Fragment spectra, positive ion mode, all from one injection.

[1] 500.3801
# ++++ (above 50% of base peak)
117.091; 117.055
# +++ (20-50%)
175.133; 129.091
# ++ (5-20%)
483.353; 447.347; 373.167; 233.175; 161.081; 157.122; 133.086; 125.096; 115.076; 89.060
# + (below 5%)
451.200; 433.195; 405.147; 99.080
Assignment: Likely PPG (8), CC(O)COC(C)COC(C)COC(C)COC(C)COC(C)COC(C)COC(C)CO or a close isomer (C24H50O9, [M+NH4]+). RT 7.7 min.
Peak formulas, by exact mass: 89.060 C4H9O2+; 99.080 C6H11O+; 115.076 C6H11O2+; 117.055 C5H9O3+; 117.091 C6H13O2+; 125.096 C8H13O+; 129.091 C7H13O2+; 133.086 C6H13O3+; 157.122 C9H17O2+; 161.081 C7H13O4+; 175.133 C9H19O3+; 233.175 C12H25O4+; 483.353 C24H51O9+ loss of NH3
Chance of each structure for C24H50O9 [M+NH4]+: PPG (8), CC(O)COC(C)COC(C)COC(C)COC(C)COC(C)COC(C)COC(C)CO 0.18; other 0.82

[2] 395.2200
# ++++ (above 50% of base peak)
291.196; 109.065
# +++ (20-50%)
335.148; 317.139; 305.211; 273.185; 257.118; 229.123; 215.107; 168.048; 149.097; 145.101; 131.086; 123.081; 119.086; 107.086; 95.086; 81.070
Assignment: Fragments with one fitting formula: 149.097 C10H13O+, 145.101 C11H13+, 131.086 C10H11+, 123.081 C8H11O+, 119.086 C9H11+, 109.065 C7H9O+, 107.086 C8H11+, 95.086 C7H11+, 81.070 C6H9+. Candidate ion formulas, none certain: C23H32NaO4+ (86% of fragment height). RT 7.8 min.

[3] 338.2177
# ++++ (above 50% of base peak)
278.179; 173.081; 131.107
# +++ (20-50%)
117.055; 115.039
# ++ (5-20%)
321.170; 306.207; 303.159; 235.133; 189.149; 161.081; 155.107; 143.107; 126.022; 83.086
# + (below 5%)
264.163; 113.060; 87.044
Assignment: Likely formula C15H28O7 ([M+NH4]+, ion C15H32NO7+). RT 7.8 min.
Peak formulas, by exact mass: 83.086 C6H11+; 87.044 C4H7O2+; 113.060 C6H9O2+; 115.039 C5H7O3+; 117.055 C5H9O3+; 131.107 C7H15O2+; 143.107 C8H15O2+; 155.107 C9H15O2+; 161.081 C7H13O4+; 173.081 C8H13O4+; 189.149 C10H21O3+; 235.133 C14H19O3+

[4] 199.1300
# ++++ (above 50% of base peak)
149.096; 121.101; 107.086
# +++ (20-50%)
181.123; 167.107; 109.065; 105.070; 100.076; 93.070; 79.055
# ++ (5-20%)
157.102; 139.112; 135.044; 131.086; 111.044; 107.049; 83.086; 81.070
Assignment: Unknown. RT 7.8 min.

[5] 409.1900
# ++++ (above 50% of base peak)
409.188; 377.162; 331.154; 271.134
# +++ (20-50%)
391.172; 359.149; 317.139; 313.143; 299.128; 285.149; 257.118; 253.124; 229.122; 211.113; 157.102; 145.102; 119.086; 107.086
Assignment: Probably not a sample metabolite as such: calcium adduct ion, CaC17H36NO5Cl+. RT 7.8 min.

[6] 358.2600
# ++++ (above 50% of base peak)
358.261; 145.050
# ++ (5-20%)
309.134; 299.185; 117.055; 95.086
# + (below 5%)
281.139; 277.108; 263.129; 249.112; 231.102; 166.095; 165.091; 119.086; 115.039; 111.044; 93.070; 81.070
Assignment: Ion formula probably C19H36NO5+. This scan alone may not settle the call. RT 8.0 min.
Peak formulas, by exact mass: 81.070 C6H9+; 95.086 C7H11+; 115.039 C5H7O3+; 117.055 C5H9O3+; 145.050 C6H9O4+; 299.185 C16H27O5+ loss of C3H9N; 358.261 C19H36NO5+ precursor

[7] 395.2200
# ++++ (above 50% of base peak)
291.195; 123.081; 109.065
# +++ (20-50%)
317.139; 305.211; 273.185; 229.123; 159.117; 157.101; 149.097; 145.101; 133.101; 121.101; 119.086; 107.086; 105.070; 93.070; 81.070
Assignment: Ion formula probably C19H36ClO6+. This ion alone may not settle the call. RT 8.0 min.
Peak formulas, by exact mass: 81.070 C6H9+; 93.070 C7H9+; 105.070 C8H9+; 107.086 C8H11+; 109.065 C7H9O+; 119.086 C9H11+; 121.101 C9H13+; 123.081 C8H11O+; 133.101 C10H13+; 145.101 C11H13+; 149.097 C10H13O+; 157.101 C12H13+; 159.117 C12H15+; 273.185 C18H25O2+; 291.195 C18H27O3+; 305.211 C19H29O3+ loss of H7ClO3

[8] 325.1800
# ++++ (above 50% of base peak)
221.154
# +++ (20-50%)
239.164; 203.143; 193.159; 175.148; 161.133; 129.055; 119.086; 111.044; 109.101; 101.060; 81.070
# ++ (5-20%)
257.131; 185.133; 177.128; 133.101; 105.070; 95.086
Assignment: Ion formula probably C21H25O3+. This scan alone may not settle the call. RT 8.0 min.
Peak formulas, by exact mass: 81.070 C6H9+; 95.086 C7H11+; 101.060 C5H9O2+; 105.070 C8H9+; 109.101 C8H13+; 111.044 C6H7O2+; 119.086 C9H11+; 129.055 C6H9O3+; 133.101 C10H13+; 161.133 C12H17+; 175.148 C13H19+; 177.128 C12H17O+; 185.133 C14H17+; 193.159 C13H21O+; 203.143 C14H19O+; 221.154 C14H21O2+

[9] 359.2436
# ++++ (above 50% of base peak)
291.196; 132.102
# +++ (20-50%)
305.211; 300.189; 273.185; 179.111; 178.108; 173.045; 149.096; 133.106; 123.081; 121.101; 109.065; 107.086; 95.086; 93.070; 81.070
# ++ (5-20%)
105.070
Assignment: Likely formula C19H34O6 ([M+H]+, ion C19H35O6+). This scan alone may not settle the call. RT 8.1 min.
Peak formulas, by exact mass: 81.070 C6H9+; 93.070 C7H9+; 95.086 C7H11+; 105.070 C8H9+; 107.086 C8H11+; 109.065 C7H9O+; 121.101 C9H13+; 123.081 C8H11O+; 149.096 C10H13O+; 173.045 C7H9O5+; 273.185 C18H25O2+ loss of CH10O4; 291.196 C18H27O3+ loss of CH8O3; 305.211 C19H29O3+ loss of 3 H2O

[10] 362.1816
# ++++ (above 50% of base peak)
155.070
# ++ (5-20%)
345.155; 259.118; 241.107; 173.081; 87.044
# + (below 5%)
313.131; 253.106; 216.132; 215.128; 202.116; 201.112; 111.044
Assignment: Tentatively CC1CC(=O)OC(C)CC(=O)OC(C)CC(=O)OC(C)CC(=O)O1 (C16H24O8, [M+NH4]+). RT 8.1 min.
Peak formulas, by exact mass: 87.044 C4H7O2+; 155.070 C8H11O3+; 173.081 C8H13O4+; 241.107 C12H17O5+; 259.118 C12H19O6+; 345.155 C16H25O8+ loss of NH3
Chance of each structure for C16H24O8 [M+NH4]+: CC1CC(=O)OC(C)CC(=O)OC(C)CC(=O)OC(C)CC(=O)O1 0.60; other 0.40

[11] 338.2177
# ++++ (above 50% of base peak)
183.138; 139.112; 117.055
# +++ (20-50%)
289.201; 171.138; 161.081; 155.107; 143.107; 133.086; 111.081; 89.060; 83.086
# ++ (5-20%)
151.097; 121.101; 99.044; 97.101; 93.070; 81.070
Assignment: Likely formula C15H28O7 ([M+NH4]+, ion C15H32NO7+). RT 8.2 min.
Peak formulas, by exact mass: 81.070 C6H9+; 83.086 C6H11+; 89.060 C4H9O2+; 93.070 C7H9+; 97.101 C7H13+; 99.044 C5H7O2+; 111.081 C7H11O+; 117.055 C5H9O3+; 121.101 C9H13+; 133.086 C6H13O3+; 139.112 C9H15O+; 143.107 C8H15O2+; 151.097 C6H15O4+; 155.107 C9H15O2+; 161.081 C7H13O4+; 171.138 C10H19O2+; 183.138 C11H19O2+

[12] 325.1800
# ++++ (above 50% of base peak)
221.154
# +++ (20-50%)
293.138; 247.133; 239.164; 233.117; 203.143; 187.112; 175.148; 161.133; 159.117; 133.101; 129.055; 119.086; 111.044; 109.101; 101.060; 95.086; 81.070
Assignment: Ion formula probably C21H25O3+. This scan alone may not settle the call. RT 8.3 min.
Peak formulas, by exact mass: 81.070 C6H9+; 95.086 C7H11+; 101.060 C5H9O2+; 109.101 C8H13+; 111.044 C6H7O2+; 119.086 C9H11+; 129.055 C6H9O3+; 133.101 C10H13+; 159.117 C12H15+; 161.133 C12H17+; 175.148 C13H19+; 187.112 C13H15O+; 203.143 C14H19O+; 221.154 C14H21O2+; 233.117 C14H17O3+ loss of C7H8; 247.133 C15H19O3+ loss of C6H6

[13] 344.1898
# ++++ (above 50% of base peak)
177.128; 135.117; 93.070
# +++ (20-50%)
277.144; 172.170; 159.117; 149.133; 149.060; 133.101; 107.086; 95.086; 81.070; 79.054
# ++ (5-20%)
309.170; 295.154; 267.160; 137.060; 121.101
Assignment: Candidate ion formulas, none certain: C17H30NO4S+ (88% of fragment height). The first would be C17H29NO4S as [M+H]+. Assuming C17H30NO4S+: fragment formulas: 267.160 C15H23O4+, 177.128 C12H17O+, 172.170 C10H22NO+, 159.117 C12H15+, 149.133 C11H17+, 149.060 C9H9O2+, 137.060 C8H9O2+, 135.117 C10H15+, 133.101 C10H13+, 121.101 C9H13+, 107.086 C8H11+, 95.086 C7H11+, 93.070 C7H9+, 81.070 C6H9+, 79.054 C6H7+. RT 8.3 min.

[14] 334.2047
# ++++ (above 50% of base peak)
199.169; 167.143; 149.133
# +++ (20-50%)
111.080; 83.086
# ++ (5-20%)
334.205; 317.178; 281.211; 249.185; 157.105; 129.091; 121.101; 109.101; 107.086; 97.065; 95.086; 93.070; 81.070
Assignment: Ion formula probably C16H32NO4S+. RT 8.3 min.
Peak formulas, by exact mass: 81.070 C6H9+; 83.086 C6H11+; 93.070 C7H9+; 95.086 C7H11+; 97.065 C6H9O+; 107.086 C8H11+; 109.101 C8H13+; 111.080 C7H11O+; 121.101 C9H13+; 129.091 C7H13O2+; 149.133 C11H17+; 157.105 C9H17S+; 167.143 C11H19O+; 199.169 C12H23O2+; 249.185 C16H25O2+ loss of H7NO2S; 317.178 C16H29O4S+ loss of NH3; 334.205 C16H32NO4S+ precursor

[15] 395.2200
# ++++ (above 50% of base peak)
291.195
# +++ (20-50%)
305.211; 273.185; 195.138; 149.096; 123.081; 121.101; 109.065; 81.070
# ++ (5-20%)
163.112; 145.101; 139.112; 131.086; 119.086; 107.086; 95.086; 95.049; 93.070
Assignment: Fragments with one fitting formula: 163.112 C11H15O+, 149.096 C10H13O+, 145.101 C11H13+, 139.112 C9H15O+, 131.086 C10H11+, 123.081 C8H11O+, 121.101 C9H13+, 119.086 C9H11+, 109.065 C7H9O+, 107.086 C8H11+, 95.086 C7H11+, 95.049 C6H7O+, 93.070 C7H9+, 81.070 C6H9+. Candidate ion formulas, none certain: C23H32NaO4+ (100% of fragment height). RT 8.4 min.

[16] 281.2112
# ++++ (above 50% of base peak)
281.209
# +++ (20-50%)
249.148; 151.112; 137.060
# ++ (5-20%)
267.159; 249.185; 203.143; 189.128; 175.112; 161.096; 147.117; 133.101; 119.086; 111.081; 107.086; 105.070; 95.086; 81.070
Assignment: Precursor loses CH4O to 249.185. Fragments with one fitting formula: 151.112 C10H15O+, 147.117 C11H15+, 137.060 C8H9O2+, 133.101 C10H13+, 119.086 C9H11+, 111.081 C7H11O+, 107.086 C8H11+, 105.070 C8H9+, 95.086 C7H11+, 81.070 C6H9+. RT 8.4 min.

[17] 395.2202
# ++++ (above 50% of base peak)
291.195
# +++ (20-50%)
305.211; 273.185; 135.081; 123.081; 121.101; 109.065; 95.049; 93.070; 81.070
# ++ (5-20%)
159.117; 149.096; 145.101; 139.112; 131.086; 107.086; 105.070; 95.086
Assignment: Fragments with one fitting formula: 159.117 C12H15+, 149.096 C10H13O+, 145.101 C11H13+, 139.112 C9H15O+, 135.081 C9H11O+, 131.086 C10H11+, 123.081 C8H11O+, 121.101 C9H13+, 109.065 C7H9O+, 107.086 C8H11+, 105.070 C8H9+, 95.086 C7H11+, 95.049 C6H7O+, 93.070 C7H9+, 81.070 C6H9+. RT 8.6 min.

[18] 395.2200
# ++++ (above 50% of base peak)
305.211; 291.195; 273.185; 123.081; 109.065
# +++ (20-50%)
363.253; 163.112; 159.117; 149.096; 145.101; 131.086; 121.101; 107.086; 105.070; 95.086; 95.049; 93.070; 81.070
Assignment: Fragments with one fitting formula: 163.112 C11H15O+, 159.117 C12H15+, 149.096 C10H13O+, 145.101 C11H13+, 131.086 C10H11+, 123.081 C8H11O+, 121.101 C9H13+, 109.065 C7H9O+, 107.086 C8H11+, 105.070 C8H9+, 95.086 C7H11+, 95.049 C6H7O+, 93.070 C7H9+, 81.070 C6H9+. RT 8.7 min.

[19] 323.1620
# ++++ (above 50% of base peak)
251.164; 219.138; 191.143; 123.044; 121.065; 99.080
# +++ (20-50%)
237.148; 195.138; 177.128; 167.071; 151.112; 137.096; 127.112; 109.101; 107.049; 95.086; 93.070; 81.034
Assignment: Fragments with one fitting formula: 167.071 C9H11O3+, 151.112 C10H15O+, 137.096 C9H13O+, 127.112 C8H15O+, 123.044 C7H7O2+, 121.065 C8H9O+, 109.101 C8H13+, 107.049 C7H7O+, 99.080 C6H11O+, 95.086 C7H11+, 93.070 C7H9+, 81.034 C5H5O+. Candidate ion formulas, none certain: C19H24NaO3+ (96% of fragment height). RT 8.7 min.

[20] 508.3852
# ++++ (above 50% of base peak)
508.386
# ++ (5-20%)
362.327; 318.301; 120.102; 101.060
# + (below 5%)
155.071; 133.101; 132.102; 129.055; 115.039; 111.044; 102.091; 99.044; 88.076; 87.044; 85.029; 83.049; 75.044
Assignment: Precursor loses C6H10O4 to 362.327. Candidate ion formulas, none certain: C26H54NO8+ (100% of fragment height). Assuming C26H54NO8+: peaks explained: 362.327 C20H44NO4+, 318.301 C18H40NO3+, 155.071 C8H11O3+, 133.101 C10H13+, 129.055 C6H9O3+, 115.039 C5H7O3+, 111.044 C6H7O2+, 101.060 C5H9O2+, 99.044 C5H7O2+, 87.044 C4H7O2+, 85.029 C4H5O2+, 83.049 C5H7O+, 75.044 C3H7O2+. RT 9.0 min.

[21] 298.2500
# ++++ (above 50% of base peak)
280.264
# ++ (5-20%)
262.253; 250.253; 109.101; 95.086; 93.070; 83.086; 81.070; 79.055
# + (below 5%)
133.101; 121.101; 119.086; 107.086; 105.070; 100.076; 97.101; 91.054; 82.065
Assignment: Fragments with one fitting formula: 109.101 C8H13+, 95.086 C7H11+, 93.070 C7H9+, 83.086 C6H11+, 81.070 C6H9+, 79.055 C6H7+. RT 9.6 min.

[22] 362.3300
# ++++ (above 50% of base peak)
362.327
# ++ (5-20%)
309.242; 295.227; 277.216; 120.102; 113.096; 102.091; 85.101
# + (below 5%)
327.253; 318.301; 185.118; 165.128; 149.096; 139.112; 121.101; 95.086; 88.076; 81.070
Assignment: Fragments with one fitting formula: 149.096 C10H13O+, 139.112 C9H15O+, 121.101 C9H13+, 120.102 C5H14NO2+, 113.096 C7H13O+, 102.091 C5H12NO+, 95.086 C7H11+, 88.076 C4H10NO+, 85.101 C6H13+, 81.070 C6H9+. RT 9.6 min.

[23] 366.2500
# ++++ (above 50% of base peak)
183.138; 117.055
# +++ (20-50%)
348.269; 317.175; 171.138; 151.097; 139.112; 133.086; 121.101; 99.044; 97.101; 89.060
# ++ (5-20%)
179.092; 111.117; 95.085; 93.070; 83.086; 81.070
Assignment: Likely formula C17H32O7 ([M+NH4]+, ion C17H36NO7+). This scan alone may not settle the call. RT 9.7 min.
Peak formulas, by exact mass: 81.070 C6H9+; 83.086 C6H11+; 89.060 C4H9O2+; 93.070 C7H9+; 95.085 C7H11+; 97.101 C7H13+; 99.044 C5H7O2+; 111.117 C8H15+; 117.055 C5H9O3+; 121.101 C9H13+; 133.086 C6H13O3+; 139.112 C9H15O+; 151.097 C6H15O4+; 171.138 C10H19O2+; 179.092 C7H15O5+; 183.138 C11H19O2+

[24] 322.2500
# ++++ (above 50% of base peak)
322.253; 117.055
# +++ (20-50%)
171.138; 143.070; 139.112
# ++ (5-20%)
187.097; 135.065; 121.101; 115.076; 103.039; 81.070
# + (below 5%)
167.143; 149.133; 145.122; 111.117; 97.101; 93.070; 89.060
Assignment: Fragments with one fitting formula: 171.138 C10H19O2+, 139.112 C9H15O+, 121.101 C9H13+, 117.055 C5H9O3+, 115.076 C6H11O2+, 103.039 C4H7O3+, 81.070 C6H9+. Candidate ion formulas, none certain: C16H37NO3P+ (89% of fragment height). RT 9.7 min.

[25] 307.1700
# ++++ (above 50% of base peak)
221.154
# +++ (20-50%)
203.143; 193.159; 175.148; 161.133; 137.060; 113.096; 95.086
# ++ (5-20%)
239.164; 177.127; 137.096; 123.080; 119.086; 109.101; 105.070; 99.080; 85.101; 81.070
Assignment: Candidate ion formulas, none certain: C21H23O2+ (96% of fragment height). Assuming C21H23O2+: assigned ions: 203.143 C14H19O+, 177.127 C12H17O+, 175.148 C13H19+, 161.133 C12H17+, 137.096 C9H13O+, 137.060 C8H9O2+, 123.080 C8H11O+, 119.086 C9H11+, 113.096 C7H13O+, 109.101 C8H13+, 105.070 C8H9+, 99.080 C6H11O+, 95.086 C7H11+, 85.101 C6H13+, 81.070 C6H9+. RT 9.9 min.

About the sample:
Source given for the study: environmental samples
Instrument: Q Exactive
Preparation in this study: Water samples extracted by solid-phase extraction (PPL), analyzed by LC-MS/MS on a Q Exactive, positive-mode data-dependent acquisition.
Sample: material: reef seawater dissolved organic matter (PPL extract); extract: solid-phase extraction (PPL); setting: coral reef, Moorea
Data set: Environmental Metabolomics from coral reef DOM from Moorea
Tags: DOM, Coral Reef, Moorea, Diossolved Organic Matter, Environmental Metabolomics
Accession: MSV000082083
